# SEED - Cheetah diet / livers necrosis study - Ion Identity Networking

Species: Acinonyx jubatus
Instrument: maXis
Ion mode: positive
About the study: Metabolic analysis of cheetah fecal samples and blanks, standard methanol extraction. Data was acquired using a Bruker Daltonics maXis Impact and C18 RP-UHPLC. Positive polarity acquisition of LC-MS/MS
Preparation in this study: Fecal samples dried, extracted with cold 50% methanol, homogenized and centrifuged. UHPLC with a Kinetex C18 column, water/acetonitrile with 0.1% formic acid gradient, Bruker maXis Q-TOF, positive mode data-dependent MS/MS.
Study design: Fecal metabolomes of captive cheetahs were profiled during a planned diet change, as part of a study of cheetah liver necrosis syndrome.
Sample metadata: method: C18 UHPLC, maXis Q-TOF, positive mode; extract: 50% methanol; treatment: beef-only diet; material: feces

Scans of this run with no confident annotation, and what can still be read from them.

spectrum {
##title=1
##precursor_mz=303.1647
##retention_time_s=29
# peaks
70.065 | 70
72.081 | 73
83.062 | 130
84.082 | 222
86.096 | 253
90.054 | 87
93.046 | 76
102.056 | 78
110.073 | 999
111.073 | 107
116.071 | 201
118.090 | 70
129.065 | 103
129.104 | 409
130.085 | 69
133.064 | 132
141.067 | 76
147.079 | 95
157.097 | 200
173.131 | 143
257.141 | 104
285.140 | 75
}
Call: Best ion formula, uncertain: C12H23N4O5+. This scan alone may not settle the call. Estimated probability 0.69.
Annotated peaks: m/z 157.097 C7H13N2O2+ (loss of C5H10N2O3) | m/z 141.067 C6H9N2O2+ (loss of C6H14N2O3) | m/z 133.064 C7H7N3+• | m/z 116.071 C5H10NO2+ (loss of C7H13N3O3) | m/z 110.073 C5H8N3+ (loss of C7H15NO5) | m/z 102.056 C4H8NO2+ | m/z 93.046 C5H5N2+ | m/z 86.096 C5H12N+ | m/z 84.082 C5H10N+ | m/z 72.081 C4H10N+ | m/z 70.065 C4H8N+

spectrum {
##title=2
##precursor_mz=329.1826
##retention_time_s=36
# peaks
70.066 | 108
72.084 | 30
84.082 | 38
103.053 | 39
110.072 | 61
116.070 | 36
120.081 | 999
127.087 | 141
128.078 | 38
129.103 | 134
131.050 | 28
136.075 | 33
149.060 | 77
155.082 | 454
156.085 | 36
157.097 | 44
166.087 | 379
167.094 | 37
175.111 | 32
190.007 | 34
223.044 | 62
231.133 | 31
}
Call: Ion C14H25N4O5+, likely [M+H]+ of C14H24N4O5; structure open. This scan alone may not settle the call. Estimated probability 0.78.
Annotated peaks: m/z 166.087 C9H12NO2+ (loss of C5H13N3O3) | m/z 157.097 C7H13N2O2+ (loss of C7H12N2O3) | m/z 155.082 C7H11N2O2+ (loss of C7H14N2O3) | m/z 149.060 C9H9O2+ (loss of C5H16N4O3) | m/z 129.103 C6H13N2O+ | m/z 127.087 C6H11N2O+ | m/z 120.081 C8H10N+ | m/z 110.072 C5H8N3+ | m/z 70.066 C4H8N+
Possible structures for C14H24N4O5 [M+H]+ (probability): CC(C)C(NC(=O)CN)C(=O)NCC(=O)N1CCCC1C(=O)O (in silico), p=0.12 | none of these, p=0.88

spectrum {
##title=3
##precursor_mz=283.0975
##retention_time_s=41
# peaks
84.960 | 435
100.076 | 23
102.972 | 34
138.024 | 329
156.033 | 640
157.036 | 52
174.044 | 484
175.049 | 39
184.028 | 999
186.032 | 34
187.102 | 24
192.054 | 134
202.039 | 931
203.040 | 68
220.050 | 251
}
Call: Probably not a sample metabolite as such: calcium adduct ion, CaC11H19N2O4+. Estimated probability 0.78.

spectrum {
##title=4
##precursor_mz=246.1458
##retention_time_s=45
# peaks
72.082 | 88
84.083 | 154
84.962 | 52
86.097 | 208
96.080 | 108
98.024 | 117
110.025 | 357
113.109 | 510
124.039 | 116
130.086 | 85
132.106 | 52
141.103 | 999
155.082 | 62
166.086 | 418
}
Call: [M+H]+ of C10H19N3O4; a weak lead is Asn-Leu, CC(C)CC(NC(=O)C(N)CC(N)=O)C(=O)O or something close to it. Class: Carboxylic acids and derivatives. Estimated probability 0.62.
Annotated peaks: m/z 166.086 C9H12NO2+ (loss of CH8N2O2) | m/z 155.082 C7H11N2O2+ (loss of C3H9NO2) | m/z 141.103 C7H13N2O+ (loss of C3H7NO3) | m/z 130.086 C6H12NO2+ (loss of C4H8N2O2) | m/z 124.039 C6H6NO2+ (loss of C4H14N2O2) | m/z 113.109 C6H13N2+ (loss of C4H7NO4) | m/z 110.025 C5H4NO2+ (loss of C5H16N2O2) | m/z 98.024 C4H4NO2+ (loss of C6H16N2O2) | m/z 96.080 C6H10N+ (loss of C4H10N2O4) | m/z 86.097 C5H12N+ (loss of C5H8N2O4) | m/z 72.082 C4H10N+ (loss of C6H10N2O4)
Possible structures for C10H19N3O4 [M+H]+ (probability): Asn-Leu, CC(C)CC(NC(=O)C(N)CC(N)=O)C(=O)O, p=0.62 | Asparaginyl-Isoleucine, CCC(C)C(NC(=O)C(N)CC(N)=O)C(=O)O, p=0.04 | none of these, p=0.34

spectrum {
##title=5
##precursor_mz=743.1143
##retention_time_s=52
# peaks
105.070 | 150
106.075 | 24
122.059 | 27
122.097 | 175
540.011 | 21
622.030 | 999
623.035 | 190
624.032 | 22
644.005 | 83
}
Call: Fragments with one fitting formula: 122.097 C8H12N+, 105.070 C8H9+. No formula scored well. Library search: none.

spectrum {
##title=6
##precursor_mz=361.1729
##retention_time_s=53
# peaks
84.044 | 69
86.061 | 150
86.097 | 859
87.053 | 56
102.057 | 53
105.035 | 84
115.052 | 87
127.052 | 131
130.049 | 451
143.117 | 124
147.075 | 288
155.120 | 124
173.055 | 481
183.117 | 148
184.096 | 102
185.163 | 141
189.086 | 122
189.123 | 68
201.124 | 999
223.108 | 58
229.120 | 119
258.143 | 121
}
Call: Fragments with one fitting formula: 155.120 C8H15N2O+, 86.097 C5H12N+, 86.061 C4H8NO+, 84.044 C4H6NO+. No formula scored well. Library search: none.

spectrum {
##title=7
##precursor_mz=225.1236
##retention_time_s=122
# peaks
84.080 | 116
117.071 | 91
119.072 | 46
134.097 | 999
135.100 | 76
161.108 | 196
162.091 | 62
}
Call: Best ion formula, uncertain: C11H17N2O3+. Estimated probability 0.63.
Annotated peaks: m/z 162.091 C10H12NO+ (loss of CH5NO2) | m/z 161.108 C10H13N2+ (loss of CH2O2 + H2O) | m/z 134.097 C9H12N+ (loss of C2H5NO3) | m/z 117.071 C9H9+ (loss of C2H8N2O3) | m/z 84.080 C5H10N+ (loss of C6H7NO3)

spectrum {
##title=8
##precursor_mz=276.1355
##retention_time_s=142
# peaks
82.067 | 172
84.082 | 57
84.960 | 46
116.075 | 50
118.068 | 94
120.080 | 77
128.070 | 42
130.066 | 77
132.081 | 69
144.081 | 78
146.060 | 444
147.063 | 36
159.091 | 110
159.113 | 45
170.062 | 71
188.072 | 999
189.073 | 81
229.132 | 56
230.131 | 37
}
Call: [M+H]+ of C14H17N3O3; a weak lead is Alanyl-tryptophan, CC(N)C(=O)NC(Cc1c[nH]c2ccccc12)C(=O)O or something close to it. Class: Carboxylic acids and derivatives. Estimated probability 0.70.
Annotated peaks: m/z 188.072 C11H10NO2+ (loss of C3H8N2O) | m/z 146.060 C9H8NO+ (loss of C5H10N2O2) | m/z 144.081 C10H10N+ (loss of C4H8N2O3) | m/z 132.081 C9H10N+ (loss of C5H8N2O3) | m/z 130.066 C9H8N+ (loss of C5H10N2O3) | m/z 128.070 C6H10NO2+ (loss of C8H8N2O) | m/z 84.082 C5H10N+ (loss of C9H8N2O3)
Possible structures for C14H17N3O3 [M+H]+ (probability): Alanyl-tryptophan, CC(N)C(=O)NC(Cc1c[nH]c2ccccc12)C(=O)O, p=0.70 | none of these, p=0.30

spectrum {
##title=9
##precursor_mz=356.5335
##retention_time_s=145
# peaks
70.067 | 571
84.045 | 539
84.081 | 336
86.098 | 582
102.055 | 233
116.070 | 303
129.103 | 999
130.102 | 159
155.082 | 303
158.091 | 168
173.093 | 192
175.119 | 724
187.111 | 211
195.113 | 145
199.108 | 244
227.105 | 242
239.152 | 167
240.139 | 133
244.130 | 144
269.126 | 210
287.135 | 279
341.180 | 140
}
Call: Fragments with one fitting formula: 129.103 C6H13N2O+, 116.070 C5H10NO2+, 102.055 C4H8NO2+, 86.098 C5H12N+, 84.081 C5H10N+, 84.045 C4H6NO+. No formula scored well. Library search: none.

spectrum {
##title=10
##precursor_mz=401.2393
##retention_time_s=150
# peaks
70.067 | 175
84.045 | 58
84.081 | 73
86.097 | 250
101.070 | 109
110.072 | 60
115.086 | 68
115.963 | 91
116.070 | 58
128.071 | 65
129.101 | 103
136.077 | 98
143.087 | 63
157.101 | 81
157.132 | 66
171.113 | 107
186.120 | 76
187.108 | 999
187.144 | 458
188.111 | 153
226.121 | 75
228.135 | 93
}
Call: Ion C18H33N4O6+, likely [M+H]+ of C18H32N4O6; structure open. Estimated probability 0.90.
Annotated peaks: m/z 228.135 C10H18N3O3+ (loss of C8H15NO3) | m/z 187.108 C8H15N2O3+ | m/z 171.113 C8H15N2O2+ | m/z 157.101 C12H13+ | m/z 143.087 C11H11+ | m/z 136.077 C8H10NO+ | m/z 128.071 C6H10NO2+ | m/z 116.070 C5H10NO2+ | m/z 115.086 C5H11N2O+ | m/z 110.072 C5H8N3+ | m/z 86.097 C5H12N+ | m/z 84.081 C5H10N+ | m/z 84.045 C4H6NO+

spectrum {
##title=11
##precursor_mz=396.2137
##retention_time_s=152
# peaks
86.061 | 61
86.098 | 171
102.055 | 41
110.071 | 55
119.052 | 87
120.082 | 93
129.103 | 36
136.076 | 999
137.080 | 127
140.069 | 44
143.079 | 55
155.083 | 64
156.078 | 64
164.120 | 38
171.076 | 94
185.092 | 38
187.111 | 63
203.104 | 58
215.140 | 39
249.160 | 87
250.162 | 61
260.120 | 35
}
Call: [M+H]+ of C19H29N3O6; a weak lead is Tyr-Leu-Thr, CC(C)CC(NC(=O)C(N)Cc1ccc(O)cc1)C(=O)NC(C(=O)O)C(C)O or something close to it. Estimated probability 0.52.
Annotated peaks: m/z 249.160 C14H21N2O2+ (loss of C5H9NO4) | m/z 203.104 C8H15N2O4+ (loss of C11H15NO2) | m/z 156.078 C6H10N3O2+ | m/z 155.083 C7H11N2O2+ | m/z 136.076 C8H10NO+ | m/z 120.082 C8H10N+ | m/z 102.055 C4H8NO2+ | m/z 86.098 C5H12N+ | m/z 86.061 C4H8NO+

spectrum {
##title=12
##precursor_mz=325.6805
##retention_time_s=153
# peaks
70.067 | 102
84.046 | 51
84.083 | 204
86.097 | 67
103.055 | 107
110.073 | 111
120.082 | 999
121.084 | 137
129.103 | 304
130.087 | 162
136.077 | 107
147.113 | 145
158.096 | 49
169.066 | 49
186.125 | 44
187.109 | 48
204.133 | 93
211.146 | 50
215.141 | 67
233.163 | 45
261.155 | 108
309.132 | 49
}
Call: Fragments with one fitting formula: 120.082 C8H10N+, 103.055 C8H7+, 86.097 C5H12N+. No formula scored well. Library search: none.

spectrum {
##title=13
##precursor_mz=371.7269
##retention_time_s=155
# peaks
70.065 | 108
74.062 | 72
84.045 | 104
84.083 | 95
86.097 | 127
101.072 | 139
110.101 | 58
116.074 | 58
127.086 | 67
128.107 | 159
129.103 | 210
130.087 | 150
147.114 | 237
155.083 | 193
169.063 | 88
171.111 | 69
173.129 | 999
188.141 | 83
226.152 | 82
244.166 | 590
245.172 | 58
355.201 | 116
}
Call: Fragments with one fitting formula: 130.087 C6H12NO2+, 129.103 C6H13N2O+, 101.072 C4H9N2O+, 86.097 C5H12N+, 84.045 C4H6NO+, 70.065 C4H8N+. No formula scored well. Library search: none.

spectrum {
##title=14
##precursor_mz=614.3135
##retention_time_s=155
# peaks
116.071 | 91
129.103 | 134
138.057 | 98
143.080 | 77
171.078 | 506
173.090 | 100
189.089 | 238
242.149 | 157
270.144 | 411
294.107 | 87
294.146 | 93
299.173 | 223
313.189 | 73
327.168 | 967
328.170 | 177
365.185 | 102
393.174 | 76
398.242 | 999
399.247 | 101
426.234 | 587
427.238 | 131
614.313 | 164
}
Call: Fragments with one fitting formula: 116.071 C5H10NO2+. No formula scored well. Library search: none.

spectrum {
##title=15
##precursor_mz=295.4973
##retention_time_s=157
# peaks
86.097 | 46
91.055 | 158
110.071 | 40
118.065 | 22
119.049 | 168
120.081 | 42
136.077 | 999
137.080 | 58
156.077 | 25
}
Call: Fragments with one fitting formula: 91.055 C7H7+. No formula scored well. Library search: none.

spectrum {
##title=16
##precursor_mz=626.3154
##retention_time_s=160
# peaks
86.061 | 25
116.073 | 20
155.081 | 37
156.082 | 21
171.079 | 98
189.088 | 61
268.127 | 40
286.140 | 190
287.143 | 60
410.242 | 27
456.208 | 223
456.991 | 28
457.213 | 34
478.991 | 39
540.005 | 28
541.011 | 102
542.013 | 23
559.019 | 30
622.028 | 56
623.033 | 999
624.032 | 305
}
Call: Best ion formula, uncertain: C27H44N7O10+. Some main peaks are unassigned, so the spectrum may be mixed.

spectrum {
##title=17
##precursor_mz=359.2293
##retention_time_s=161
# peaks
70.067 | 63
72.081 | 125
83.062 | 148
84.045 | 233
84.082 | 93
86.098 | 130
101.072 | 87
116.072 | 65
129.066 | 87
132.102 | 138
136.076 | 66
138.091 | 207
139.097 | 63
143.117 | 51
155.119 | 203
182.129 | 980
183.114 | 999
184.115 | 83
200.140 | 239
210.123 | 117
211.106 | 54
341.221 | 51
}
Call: [M+H]+ of C16H30N4O5; a weak lead is Gln-Val-Leu, CC(C)CC(NC(=O)C(NC(=O)C(N)CCC(N)=O)C(C)C)C(=O)O or something close to it. Estimated probability 0.52.
Annotated peaks: m/z 341.221 C16H29N4O4+ (loss of H2O) | m/z 211.106 C5H15N4O5+ (loss of C11H16) | m/z 210.123 C10H16N3O2+ (loss of C6H15NO3) | m/z 200.140 C9H18N3O2+ (loss of C7H13NO3) | m/z 183.114 C9H15N2O2+ (loss of C7H16N2O3) | m/z 182.129 C9H16N3O+ (loss of C7H15NO4) | m/z 155.119 C8H15N2O+ | m/z 138.091 C6H10N4+• | m/z 136.076 C8H10NO+ | m/z 132.102 C6H14NO2+ | m/z 129.066 C5H9N2O2+ | m/z 116.072 C5H10NO2+ | m/z 101.072 C4H9N2O+ | m/z 86.098 C5H12N+ | m/z 84.082 C5H10N+ | m/z 84.045 C4H6NO+ | m/z 72.081 C4H10N+
Possible structures for C16H30N4O5 [M+H]+ (probability): Gln-Val-Leu, CC(C)CC(NC(=O)C(NC(=O)C(N)CCC(N)=O)C(C)C)C(=O)O, p=0.37 | Gln-Val-Ile, CCC(C)C(NC(=O)C(NC(=O)C(N)CCC(N)=O)C(C)C)C(=O)O, p=0.11 | none of these, p=0.52

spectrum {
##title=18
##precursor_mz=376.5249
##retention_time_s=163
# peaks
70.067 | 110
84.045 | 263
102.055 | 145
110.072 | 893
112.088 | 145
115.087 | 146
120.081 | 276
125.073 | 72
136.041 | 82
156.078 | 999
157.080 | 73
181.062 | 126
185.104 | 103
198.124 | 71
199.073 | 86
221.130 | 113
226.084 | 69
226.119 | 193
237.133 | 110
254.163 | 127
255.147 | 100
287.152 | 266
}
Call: Fragments with one fitting formula: 120.081 C8H10N+, 115.087 C5H11N2O+, 102.055 C4H8NO2+, 84.045 C4H6NO+. No formula scored well. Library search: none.

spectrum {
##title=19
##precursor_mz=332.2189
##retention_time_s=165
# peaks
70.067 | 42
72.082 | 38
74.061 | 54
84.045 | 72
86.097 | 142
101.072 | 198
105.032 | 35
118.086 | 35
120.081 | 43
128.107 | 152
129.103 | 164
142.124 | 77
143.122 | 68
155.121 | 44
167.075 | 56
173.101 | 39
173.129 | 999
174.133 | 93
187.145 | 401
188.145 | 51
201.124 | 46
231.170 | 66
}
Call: Ion C15H30N3O5+, likely [M+H]+ of C15H29N3O5; structure open. Class: Carboxylic acids and derivatives. Estimated probability 0.98.
Annotated peaks: m/z 231.170 C11H23N2O3+ (loss of C4H7NO2) | m/z 201.124 C9H17N2O3+ (loss of C6H13NO2) | m/z 188.145 C13H18N+ (loss of C2H12N2O5) | m/z 187.145 C9H19N2O2+ (loss of C6H11NO3) | m/z 173.129 C8H17N2O2+ (loss of C7H13NO3) | m/z 142.124 C8H16NO+ (loss of C7H14N2O4) | m/z 129.103 C6H13N2O+ | m/z 128.107 C7H14NO+ | m/z 120.081 C8H10N+ | m/z 101.072 C4H9N2O+ | m/z 86.097 C5H12N+ | m/z 84.045 C4H6NO+ | m/z 74.061 C3H8NO+
Possible structures for C15H29N3O5 [M+H]+ (probability): Thr-Val-Ile, CCC(C)C(NC(=O)C(NC(=O)C(N)C(C)O)C(C)C)C(=O)O, p=0.19 | Thr-Val-Leu, CC(C)CC(NC(=O)C(NC(=O)C(N)C(C)O)C(C)C)C(=O)O, p=0.17 | none of these, p=0.64

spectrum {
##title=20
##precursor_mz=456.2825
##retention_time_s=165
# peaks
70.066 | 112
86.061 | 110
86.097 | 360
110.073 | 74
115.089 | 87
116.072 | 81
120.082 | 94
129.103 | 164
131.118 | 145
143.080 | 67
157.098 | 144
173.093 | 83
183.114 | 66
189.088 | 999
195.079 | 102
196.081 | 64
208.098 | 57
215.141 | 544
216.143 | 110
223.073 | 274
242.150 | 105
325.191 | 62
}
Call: Best ion formula, uncertain: C21H38N5O6+. Estimated probability 0.67.
Annotated peaks: m/z 242.150 C11H20N3O3+ | m/z 223.073 C10H11N2O4+ | m/z 215.141 C10H19N2O3+ | m/z 208.098 C11H14NO3+ | m/z 195.079 C12H9N3+• | m/z 189.088 C7H13N2O4+ | m/z 183.114 C9H15N2O2+ | m/z 173.093 C7H13N2O3+ | m/z 157.098 C7H13N2O2+ | m/z 131.118 C6H15N2O+ | m/z 129.103 C6H13N2O+ | m/z 120.082 C8H10N+ | m/z 116.072 C5H10NO2+ | m/z 86.097 C5H12N+ | m/z 86.061 C4H8NO+ | m/z 70.066 C4H8N+

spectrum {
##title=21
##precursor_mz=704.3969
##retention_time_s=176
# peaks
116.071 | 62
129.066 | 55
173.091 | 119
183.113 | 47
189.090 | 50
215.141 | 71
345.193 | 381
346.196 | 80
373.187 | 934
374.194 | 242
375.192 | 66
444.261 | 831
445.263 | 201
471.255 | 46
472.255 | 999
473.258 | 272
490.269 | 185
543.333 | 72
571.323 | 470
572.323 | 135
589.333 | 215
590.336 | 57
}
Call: Fragments with one fitting formula: 129.066 C5H9N2O2+, 116.071 C5H10NO2+. No formula scored well. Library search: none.

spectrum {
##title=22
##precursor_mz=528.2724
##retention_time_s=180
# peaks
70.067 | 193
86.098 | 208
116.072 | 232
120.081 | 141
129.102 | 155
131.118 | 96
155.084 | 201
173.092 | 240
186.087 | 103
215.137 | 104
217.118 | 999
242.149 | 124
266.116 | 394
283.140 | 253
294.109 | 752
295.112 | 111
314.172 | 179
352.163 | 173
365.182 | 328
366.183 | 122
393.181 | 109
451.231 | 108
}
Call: Fragments with one fitting formula: 120.081 C8H10N+. No formula scored well. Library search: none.
